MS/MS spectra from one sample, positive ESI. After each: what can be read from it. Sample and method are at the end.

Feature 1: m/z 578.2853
BIG PEAKS (30-100%): 229.1543 [C11H21N2O3+]
MID-SIZE PEAKS (10-30%): 185.0916 [C8H13N2O3+], 376.1909, 312.1917, 332.1275 [C13H22N3O5S+], 350.1383 [C13H24N3O6S+], 514.2888, 203.1018 [C8H15N2O4+], 268.1301, 259.0750, 358.1803, 230.1582
SMALL PEAKS (0-10%): 175.1073 [C7H15N2O3+], 181.0959 [C9H13N2O2+], 267.1346, 245.0940, 120.0464 [C4H10NOS+], 288.1011, 167.0809 [C8H11N2O2+], 377.1947, 130.0850 [C6H12NO2+], 155.0804 [C7H11N2O2+], 496.2744, 428.2145, 333.1296, 515.2914, 286.1394
Annotation?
Likely formula C24H43N5O9S ([M+H]+, ion C24H44N5O9S+). Confidence 0.87. RT = 2.3 min

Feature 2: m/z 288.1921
BIG PEAKS (30-100%): 130.0645 [C9H8N+], 185.0912 [C8H13N2O3+], 130.0853 [C6H12NO2+], 159.0912 [C10H11N2+], 175.1073 [C7H15N2O3+], 157.0941, 120.0791 [C8H10N+], 170.0611
MID-SIZE PEAKS (10-30%): 151.0617, 139.0868 [C7H11N2O+], 141.0648 [C6H9N2O2+], 196.1113, 236.1423, 167.0806, 113.0713 [C5H9N2O+], 86.0959 [C5H12N+], 146.0609, 188.0679, 254.1510, 194.0928, 149.0276, 121.0809, 195.1108 [C10H15N2O2+], 125.0652, 212.1352, 124.0362, 268.1307, 129.1010 [C6H13N2O+], 229.1637, 111.0887, 111.0512, 208.1447, 237.1407, 118.0648 [C8H8N+], 151.1176, 249.0918
What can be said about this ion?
Likely formula C13H25N3O4 ([M+H]+, ion C13H26N3O4+). This scan alone may not settle the call. Confidence 0.82. RT = 2.3 min.
Possible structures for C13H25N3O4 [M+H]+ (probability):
Leu-Gly-Val, CC(C)CC(N)C(=O)NCC(=O)NC(C(=O)O)C(C)C 0.16
Ile-Gly-Val, CCC(C)C(N)C(=O)NCC(=O)NC(C(=O)O)C(C)C 0.06
Gly-Ile-Val, CCC(C)C(NC(=O)CN)C(=O)NC(C(=O)O)C(C)C 0.06
Gly-Leu-Val, CC(C)CC(NC(=O)CN)C(=O)NC(C(=O)O)C(C)C 0.04
other 0.68

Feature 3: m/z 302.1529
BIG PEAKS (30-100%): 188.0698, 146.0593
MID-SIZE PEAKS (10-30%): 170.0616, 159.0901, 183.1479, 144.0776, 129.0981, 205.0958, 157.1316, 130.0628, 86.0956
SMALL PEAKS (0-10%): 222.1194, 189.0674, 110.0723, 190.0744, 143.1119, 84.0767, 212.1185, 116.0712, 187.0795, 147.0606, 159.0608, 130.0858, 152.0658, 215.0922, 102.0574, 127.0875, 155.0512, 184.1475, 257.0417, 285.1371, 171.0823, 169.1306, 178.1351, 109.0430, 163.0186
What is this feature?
By mass alone: 116.0712 C5H10NO2+, 86.0956 C5H12N+. Candidate ion formulas, none certain: C13H24N3O3S+ (71% of fragment height). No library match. RT = 2.3 min

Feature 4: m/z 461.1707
BIG PEAKS (30-100%): 167.0807 [C8H11N2O2+], 201.0865 [C8H13N2O4+]
MID-SIZE PEAKS (10-30%): 215.0842, 102.0532, 168.0846
SMALL PEAKS (0-10%): 243.0803, 155.0816 [C7H11N2O2+], 130.0485 [C5H8NO3+], 202.0923
Which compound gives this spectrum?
Tentative composition C18H29N4O8S+. Confidence 0.85. RT = 2.3 min

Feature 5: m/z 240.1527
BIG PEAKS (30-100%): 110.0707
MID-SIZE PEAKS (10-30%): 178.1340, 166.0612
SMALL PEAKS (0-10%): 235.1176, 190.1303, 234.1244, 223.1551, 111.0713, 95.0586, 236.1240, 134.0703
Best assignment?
Candidate ion formulas, none certain: C12H22N3S+ (45% of fragment height). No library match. RT = 2.3 min

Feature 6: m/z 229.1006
BIG PEAKS (30-100%): 181.0970 [C9H13N2O2+], 125.0698 [C6H9N2O+]
MID-SIZE PEAKS (10-30%): 182.0993
SMALL PEAKS (0-10%): 153.1005 [C8H13N2O+]
Annotation?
Tentatively cyclo(methionylpropyl), CSCCC1NC(=O)C2CCCN2C1=O or a related isomer (C10H16N2O2S, [M+H]+). Confidence 0.60. RT = 2.5 min.
Possible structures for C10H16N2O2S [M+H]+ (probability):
cyclo(methionylpropyl), CSCCC1NC(=O)C2CCCN2C1=O 0.60
other 0.40

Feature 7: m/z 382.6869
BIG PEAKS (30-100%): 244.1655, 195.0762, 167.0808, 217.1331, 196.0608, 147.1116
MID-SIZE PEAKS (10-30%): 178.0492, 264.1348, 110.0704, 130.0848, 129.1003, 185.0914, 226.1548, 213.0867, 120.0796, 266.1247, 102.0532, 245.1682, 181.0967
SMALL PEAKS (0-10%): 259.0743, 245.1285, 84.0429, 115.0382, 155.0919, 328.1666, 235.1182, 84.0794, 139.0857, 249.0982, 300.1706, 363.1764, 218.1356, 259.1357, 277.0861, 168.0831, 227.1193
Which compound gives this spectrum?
By mass alone: 115.0382 C5H7O3+, 102.0532 C4H8NO2+, 84.0794 C5H10N+. No confident formula. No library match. RT = 2.6 min

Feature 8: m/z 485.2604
BIG PEAKS (30-100%): 197.1280 [C10H17N2O2+], 243.1337 [C11H19N2O4+], 132.1005 [C6H14NO2+]
MID-SIZE PEAKS (10-30%): 244.1349, 86.0948 [C5H12N+], 198.1309
SMALL PEAKS (0-10%): 225.1241, 84.0427, 133.1042, 129.0634, 187.1063 [C8H15N2O3+]
What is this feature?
Tentative composition C22H37N4O8+. Class: Carboxylic acids and derivatives. Confidence 0.90. RT = 2.7 min

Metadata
Species: Staphylococcus aureus
Mass spectrometer: impact
Study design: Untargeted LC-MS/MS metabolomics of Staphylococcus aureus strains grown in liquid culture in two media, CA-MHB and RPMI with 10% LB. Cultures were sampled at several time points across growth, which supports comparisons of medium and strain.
This injection: time: 3.75 h; method: positive polarity, MS2; medium: CA-MHB; strain: D712
Study: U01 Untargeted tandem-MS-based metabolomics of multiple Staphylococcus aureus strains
